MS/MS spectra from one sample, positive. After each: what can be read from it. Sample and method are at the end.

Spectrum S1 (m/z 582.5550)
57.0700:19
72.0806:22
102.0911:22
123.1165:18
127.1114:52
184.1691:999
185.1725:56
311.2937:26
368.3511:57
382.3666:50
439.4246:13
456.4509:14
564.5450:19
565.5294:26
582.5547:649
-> Ion formula probably C35H72N3O3+. A better scan would help confirm this. RT 518 s.
Peaks:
127.1114 C8H15O+
184.1691 C11H22NO+
368.3511 C23H46NO2+
382.3666 C24H48NO2+
582.5547 C35H72N3O3+ precursor

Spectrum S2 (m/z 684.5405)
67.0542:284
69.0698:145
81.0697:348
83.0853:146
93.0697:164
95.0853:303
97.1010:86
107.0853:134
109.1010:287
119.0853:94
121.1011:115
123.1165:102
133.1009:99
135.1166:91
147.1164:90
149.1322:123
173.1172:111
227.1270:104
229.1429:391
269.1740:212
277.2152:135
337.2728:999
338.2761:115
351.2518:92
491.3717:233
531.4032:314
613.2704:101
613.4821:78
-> Ion formula probably C39H74NO8+. A better scan would help confirm this. RT 517 s.
Peaks:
67.0542 C5H7+
69.0698 C5H9+
81.0697 C6H9+
83.0853 C6H11+
93.0697 C7H9+
95.0853 C7H11+
97.1010 C7H13+
107.0853 C8H11+
109.1010 C8H13+
119.0853 C9H11+
121.1011 C9H13+
123.1165 C9H15+
133.1009 C10H13+
135.1166 C10H15+
147.1164 C11H15+
149.1322 C11H17+
173.1172 C9H17O3+
227.1270 C12H19O4+
229.1429 C12H21O4+
269.1740 C15H25O4+
277.2152 C18H29O2+
337.2728 C21H37O3+
351.2518 C21H35O4+
613.4821 C39H65O5+ loss of H9NO3

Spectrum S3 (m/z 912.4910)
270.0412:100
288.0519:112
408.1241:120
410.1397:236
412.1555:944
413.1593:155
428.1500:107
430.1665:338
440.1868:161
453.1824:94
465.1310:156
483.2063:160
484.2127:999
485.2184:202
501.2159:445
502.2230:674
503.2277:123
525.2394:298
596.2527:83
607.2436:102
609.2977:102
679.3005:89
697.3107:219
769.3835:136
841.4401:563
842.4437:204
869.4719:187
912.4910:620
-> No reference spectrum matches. Formula: undetermined. RT 510 s.

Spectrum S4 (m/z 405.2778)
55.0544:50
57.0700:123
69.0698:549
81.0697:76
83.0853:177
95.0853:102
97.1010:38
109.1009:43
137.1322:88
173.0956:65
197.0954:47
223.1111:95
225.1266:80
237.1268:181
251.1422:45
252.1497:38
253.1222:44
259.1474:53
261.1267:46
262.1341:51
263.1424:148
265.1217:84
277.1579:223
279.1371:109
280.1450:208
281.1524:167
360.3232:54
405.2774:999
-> Ion formula probably C28H37O2+. RT 515 s.
Peaks:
55.0544 C4H7+
57.0700 C4H9+
69.0698 C5H9+
81.0697 C6H9+
83.0853 C6H11+
95.0853 C7H11+
97.1010 C7H13+
109.1009 C8H13+
137.1322 C10H17+
173.0956 C12H13O+
197.0954 C14H13O+
223.1111 C16H15O+
225.1266 C16H17O+
237.1268 C17H17O+
251.1422 C18H19O+
253.1222 C17H17O2+
259.1474 C20H19+
261.1267 C19H17O+
263.1424 C19H19O+
265.1217 C18H17O2+
277.1579 C20H21O+
279.1371 C19H19O2+
280.1450 C19H20O2+•
281.1524 C19H21O2+
405.2774 C28H37O2+ precursor

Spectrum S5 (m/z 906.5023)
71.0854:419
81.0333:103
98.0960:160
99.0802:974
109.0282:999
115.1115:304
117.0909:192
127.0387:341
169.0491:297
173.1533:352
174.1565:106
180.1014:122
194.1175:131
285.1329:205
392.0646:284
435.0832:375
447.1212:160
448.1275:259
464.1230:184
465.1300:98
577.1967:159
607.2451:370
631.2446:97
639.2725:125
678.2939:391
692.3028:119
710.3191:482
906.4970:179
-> Ion formula probably C44H76NO18+. RT 518 s.
Peaks:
71.0854 C5H11+
81.0333 C5H5O+
99.0802 C6H11O+
109.0282 C6H5O2+
115.1115 C7H15O+
117.0909 C6H13O2+
127.0387 C6H7O3+
169.0491 C8H9O4+
173.1533 C10H21O2+
180.1014 C10H14NO2+
194.1175 C11H16NO2+
285.1329 C14H21O6+
392.0646 C10H18NO15+
447.1212 C29H19O5+
448.1275 C14H26NO15+
464.1230 C14H26NO16+
577.1967 C21H37O18+
607.2451 C26H41NO15+•
631.2446 C25H43O18+
639.2725 C27H45NO16+•
678.2939 C30H48NO16+
710.3191 C31H52NO17+
906.4970 C44H76NO18+ precursor

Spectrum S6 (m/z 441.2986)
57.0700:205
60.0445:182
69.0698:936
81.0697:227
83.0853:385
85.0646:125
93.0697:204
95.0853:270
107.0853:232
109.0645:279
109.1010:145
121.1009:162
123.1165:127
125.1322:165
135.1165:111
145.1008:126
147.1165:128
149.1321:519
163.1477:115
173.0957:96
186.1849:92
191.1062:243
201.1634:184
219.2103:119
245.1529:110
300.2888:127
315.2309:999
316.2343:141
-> Likely formula C28H40O4 ([M+H]+, ion C28H41O4+). RT 508 s.
Possible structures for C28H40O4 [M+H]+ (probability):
Jiangxienone, CC(C)C(C)C=CC(C)C1CCC2C(=CC(=O)OC3(C)CCC=CC3=O)C(=O)CCC21C, p=0.17
not listed, p=0.83
Peaks:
57.0700 C4H9+
69.0698 C5H9+
81.0697 C6H9+
83.0853 C6H11+
85.0646 C5H9O+
93.0697 C7H9+
95.0853 C7H11+
107.0853 C8H11+
109.0645 C7H9O+
109.1010 C8H13+
121.1009 C9H13+
123.1165 C9H15+
125.1322 C9H17+
135.1165 C10H15+
145.1008 C11H13+
147.1165 C11H15+
149.1321 C11H17+
163.1477 C12H19+
173.0957 C12H13O+
191.1062 C12H15O2+
201.1634 C15H21+
219.2103 C16H27+
245.1529 C16H21O2+
315.2309 C21H31O2+

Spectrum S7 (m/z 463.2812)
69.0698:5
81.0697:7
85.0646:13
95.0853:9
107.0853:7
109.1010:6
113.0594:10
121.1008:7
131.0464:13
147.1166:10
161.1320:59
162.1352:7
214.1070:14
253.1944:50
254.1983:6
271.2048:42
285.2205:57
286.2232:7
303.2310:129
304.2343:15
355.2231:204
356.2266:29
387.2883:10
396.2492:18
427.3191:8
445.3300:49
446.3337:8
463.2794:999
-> Likely formula C28H40O4 ([M+Na]+, ion C28H40NaO4+). RT 509 s.
Possible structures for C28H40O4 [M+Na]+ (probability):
Jiangxienone, CC(C)C(C)C=CC(C)C1CCC2C(=CC(=O)OC3(C)CCC=CC3=O)C(=O)CCC21C, p=0.43
not listed, p=0.57
Peaks:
85.0646 C5H9O+
95.0853 C7H11+
113.0594 C6H9O2+
131.0464 C7H8NaO+
147.1166 C11H15+
161.1320 C12H17+
253.1944 C19H25+
271.2048 C19H27O+
285.2205 C20H29O+
303.2310 C20H31O2+
355.2231 C21H32NaO3+
387.2883 C25H39O3+ loss of C3HNaO
463.2794 C28H40NaO4+ precursor

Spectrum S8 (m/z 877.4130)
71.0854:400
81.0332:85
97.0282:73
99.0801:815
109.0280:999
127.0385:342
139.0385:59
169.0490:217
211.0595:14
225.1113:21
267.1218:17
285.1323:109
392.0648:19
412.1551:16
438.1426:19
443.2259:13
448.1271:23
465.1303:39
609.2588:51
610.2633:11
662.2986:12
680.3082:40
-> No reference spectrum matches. Formula: undetermined. Small ions: 139.0385 C7H7O3+, 127.0385 C6H7O3+, 109.0280 C6H5O2+, 99.0801 C6H11O+, 97.0282 C5H5O2+, 81.0332 C5H5O+, 71.0854 C5H11+. RT 515 s.

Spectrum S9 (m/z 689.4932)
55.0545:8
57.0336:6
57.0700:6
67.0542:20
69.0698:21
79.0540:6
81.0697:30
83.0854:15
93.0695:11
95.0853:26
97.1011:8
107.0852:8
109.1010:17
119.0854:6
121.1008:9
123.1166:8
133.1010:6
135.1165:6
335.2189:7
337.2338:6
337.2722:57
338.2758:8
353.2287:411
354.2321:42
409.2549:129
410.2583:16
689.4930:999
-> Ion formula probably C39H70NaO8+. This ion alone may not settle the call. RT 515 s.
Peaks:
67.0542 C5H7+
69.0698 C5H9+
81.0697 C6H9+
95.0853 C7H11+
109.1010 C8H13+
337.2722 C21H37O3+
353.2287 C18H34NaO5+
409.2549 C21H38NaO6+
689.4930 C39H70NaO8+ precursor

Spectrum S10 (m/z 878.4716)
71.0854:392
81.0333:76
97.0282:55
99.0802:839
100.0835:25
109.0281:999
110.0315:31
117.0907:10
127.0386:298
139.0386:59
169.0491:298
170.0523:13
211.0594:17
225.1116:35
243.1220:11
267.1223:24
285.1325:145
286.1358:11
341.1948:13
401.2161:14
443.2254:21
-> Likely formula C42H68O18 ([M+NH4]+, ion C42H72NO18+). RT 517 s.
Peaks:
71.0854 C5H11+
81.0333 C5H5O+
97.0282 C5H5O2+
99.0802 C6H11O+
109.0281 C6H5O2+
127.0386 C6H7O3+
139.0386 C7H7O3+
169.0491 C8H9O4+
285.1325 C14H21O6+

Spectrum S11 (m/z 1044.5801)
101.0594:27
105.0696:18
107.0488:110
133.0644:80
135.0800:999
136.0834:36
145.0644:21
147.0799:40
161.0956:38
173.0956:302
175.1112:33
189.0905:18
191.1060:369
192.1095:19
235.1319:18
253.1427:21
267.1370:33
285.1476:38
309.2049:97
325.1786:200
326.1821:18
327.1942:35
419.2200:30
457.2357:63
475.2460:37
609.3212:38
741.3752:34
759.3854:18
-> Likely formula C63H78O12 ([M+NH4]+, ion C63H82NO12+). RT 514 s.
Peaks:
107.0488 C7H7O+
133.0644 C9H9O+
135.0800 C9H11O+
147.0799 C10H11O+
173.0956 C12H13O+
191.1060 C12H15O2+
309.2049 C18H29O4+
325.1786 C21H25O3+
457.2357 C30H33O4+

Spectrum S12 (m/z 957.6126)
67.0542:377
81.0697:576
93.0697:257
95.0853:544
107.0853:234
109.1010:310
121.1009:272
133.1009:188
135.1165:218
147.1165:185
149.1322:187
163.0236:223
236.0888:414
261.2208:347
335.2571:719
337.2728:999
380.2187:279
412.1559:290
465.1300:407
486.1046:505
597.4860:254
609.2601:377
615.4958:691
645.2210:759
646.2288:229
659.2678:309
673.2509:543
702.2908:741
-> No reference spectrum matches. Formula: undetermined. Small ions: 149.1322 C11H17+, 147.1165 C11H15+, 135.1165 C10H15+, 133.1009 C10H13+, 121.1009 C9H13+, 109.1010 C8H13+, 107.0853 C8H11+, 95.0853 C7H11+, 93.0697 C7H9+, 81.0697 C6H9+, 67.0542 C5H7+. RT 508 s.

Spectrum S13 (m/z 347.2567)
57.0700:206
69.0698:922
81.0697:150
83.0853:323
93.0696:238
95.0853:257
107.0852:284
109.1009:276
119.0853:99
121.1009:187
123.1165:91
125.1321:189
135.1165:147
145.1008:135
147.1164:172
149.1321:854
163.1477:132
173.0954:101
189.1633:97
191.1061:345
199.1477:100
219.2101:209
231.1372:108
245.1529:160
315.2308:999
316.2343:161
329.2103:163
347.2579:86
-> Likely formula C22H34O3 ([M+H]+, ion C22H35O3+). RT 512 s.
Possible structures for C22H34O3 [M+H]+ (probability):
Volemolide, COC12CCC3(C)C(CCC3C(C)C=CC(C)C(C)C)C1=CC(=O)O2, p=0.43
COC(=O)C1=CC(=O)CCC2(C)C1CCC2C(C)C=CC(C)C(C)C, p=0.06
Demethylincisterol A5, CC(=CC(C)C1CCC2C3=CC(=O)OC3(O)CCC21C)C(C)C(C)C, p=0.04
not listed, p=0.47
Peaks:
57.0700 C4H9+
69.0698 C5H9+
81.0697 C6H9+
83.0853 C6H11+
93.0696 C7H9+
95.0853 C7H11+
107.0852 C8H11+
109.1009 C8H13+
119.0853 C9H11+
121.1009 C9H13+
123.1165 C9H15+
125.1321 C9H17+
135.1165 C10H15+
145.1008 C11H13+
147.1164 C11H15+
149.1321 C11H17+
163.1477 C12H19+
173.0954 C12H13O+
189.1633 C14H21+
191.1061 C12H15O2+
199.1477 C15H19+
219.2101 C16H27+
231.1372 C15H19O2+
245.1529 C16H21O2+
315.2308 C21H31O2+ loss of CH4O
347.2579 C22H35O3+ precursor

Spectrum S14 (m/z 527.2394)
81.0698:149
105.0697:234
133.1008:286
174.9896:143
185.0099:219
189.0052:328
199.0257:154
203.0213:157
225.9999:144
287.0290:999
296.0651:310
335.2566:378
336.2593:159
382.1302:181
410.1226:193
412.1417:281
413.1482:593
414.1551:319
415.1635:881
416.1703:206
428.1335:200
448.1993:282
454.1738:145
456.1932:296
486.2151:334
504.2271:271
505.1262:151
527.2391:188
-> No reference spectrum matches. Formula: undetermined. Small ions: 133.1008 C10H13+, 105.0697 C8H9+, 81.0698 C6H9+. RT 513 s.

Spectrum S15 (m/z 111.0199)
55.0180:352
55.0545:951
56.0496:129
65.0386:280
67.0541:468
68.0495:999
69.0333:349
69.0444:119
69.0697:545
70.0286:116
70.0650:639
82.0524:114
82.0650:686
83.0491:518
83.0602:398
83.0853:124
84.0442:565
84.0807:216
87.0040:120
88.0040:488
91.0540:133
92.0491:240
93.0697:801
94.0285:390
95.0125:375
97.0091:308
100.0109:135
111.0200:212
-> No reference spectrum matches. Formula: undetermined. Small ions: 55.0180 C3H3O+. RT 513 s.

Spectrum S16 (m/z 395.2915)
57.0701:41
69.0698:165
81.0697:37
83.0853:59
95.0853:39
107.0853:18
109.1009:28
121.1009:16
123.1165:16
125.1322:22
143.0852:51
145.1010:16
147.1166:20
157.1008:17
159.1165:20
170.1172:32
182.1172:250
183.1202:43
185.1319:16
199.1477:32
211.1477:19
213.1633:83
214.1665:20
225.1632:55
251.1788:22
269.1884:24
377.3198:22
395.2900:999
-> Likely formula C25H40O2 ([M+Na]+, ion C25H40NaO2+). This ion alone may not settle the call. RT 518 s.
Peaks:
57.0701 C4H9+
69.0698 C5H9+
81.0697 C6H9+
83.0853 C6H11+
95.0853 C7H11+
107.0853 C8H11+
109.1009 C8H13+
121.1009 C9H13+
123.1165 C9H15+
125.1322 C9H17+
143.0852 C11H11+
145.1010 C11H13+
147.1166 C11H15+
157.1008 C12H13+
159.1165 C12H15+
185.1319 C14H17+
199.1477 C15H19+
211.1477 C16H19+
213.1633 C16H21+
225.1632 C17H21+
269.1884 C19H25O+
395.2900 C25H40NaO2+ precursor

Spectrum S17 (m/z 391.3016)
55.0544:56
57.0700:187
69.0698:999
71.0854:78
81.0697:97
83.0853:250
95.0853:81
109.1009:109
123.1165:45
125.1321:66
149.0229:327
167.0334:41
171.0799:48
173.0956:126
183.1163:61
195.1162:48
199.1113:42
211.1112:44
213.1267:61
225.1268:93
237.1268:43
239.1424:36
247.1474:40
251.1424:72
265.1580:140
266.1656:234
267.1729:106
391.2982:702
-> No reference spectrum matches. Formula: undetermined. Small ions: 125.1321 C9H17+, 109.1009 C8H13+, 95.0853 C7H11+, 83.0853 C6H11+, 81.0697 C6H9+, 71.0854 C5H11+, 69.0698 C5H9+, 57.0700 C4H9+, 55.0544 C4H7+. RT 512 s.

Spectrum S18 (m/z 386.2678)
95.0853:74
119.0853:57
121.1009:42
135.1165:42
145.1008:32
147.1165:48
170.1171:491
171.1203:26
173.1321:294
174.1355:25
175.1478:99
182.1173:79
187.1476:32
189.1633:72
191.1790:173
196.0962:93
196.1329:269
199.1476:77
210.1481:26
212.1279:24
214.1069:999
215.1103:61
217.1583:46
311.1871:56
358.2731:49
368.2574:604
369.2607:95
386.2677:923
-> Likely formula C24H35NO3 ([M+H]+, ion C24H36NO3+). RT 517 s.
Peaks:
95.0853 C7H11+
119.0853 C9H11+
121.1009 C9H13+
135.1165 C10H15+
147.1165 C11H15+
170.1171 C9H16NO2+
173.1321 C13H17+
175.1478 C13H19+
182.1173 C10H16NO2+
189.1633 C14H21+
191.1790 C14H23+
196.0962 C10H14NO3+
196.1329 C11H18NO2+
199.1476 C15H19+
217.1583 C15H21O+
358.2731 C23H36NO2+ loss of CO
368.2574 C24H34NO2+ loss of H2O
386.2677 C24H36NO3+ precursor

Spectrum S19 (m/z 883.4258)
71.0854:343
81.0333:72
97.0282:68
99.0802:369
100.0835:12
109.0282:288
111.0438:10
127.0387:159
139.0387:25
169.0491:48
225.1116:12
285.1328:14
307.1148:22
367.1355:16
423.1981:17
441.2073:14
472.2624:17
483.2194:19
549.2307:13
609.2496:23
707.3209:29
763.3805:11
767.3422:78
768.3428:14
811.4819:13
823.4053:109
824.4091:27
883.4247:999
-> Likely formula C42H68O18 ([M+Na]+, ion C42H68NaO18+). RT 517 s.
Peaks:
71.0854 C5H11+
81.0333 C5H5O+
97.0282 C5H5O2+
99.0802 C6H11O+
109.0282 C6H5O2+
127.0387 C6H7O3+
139.0387 C7H7O3+
169.0491 C8H9O4+
307.1148 C14H20NaO6+
367.1355 C16H24NaO8+
423.1981 C20H32NaO8+
483.2194 C22H36NaO10+
609.2496 C28H42NaO13+
707.3209 C34H52NaO14+
767.3422 C36H56NaO16+
823.4053 C40H64NaO16+ loss of C2H4O2
883.4247 C42H68NaO18+ precursor

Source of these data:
Organism: Alternaria
Mass spectrometer: Q Exactive
Time: 3 weeks
Method: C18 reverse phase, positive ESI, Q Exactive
Extract: ethyl acetate
Material: fungal culture extract
Dataset: Chemical and Genetic Fungal Diversity
MassIVE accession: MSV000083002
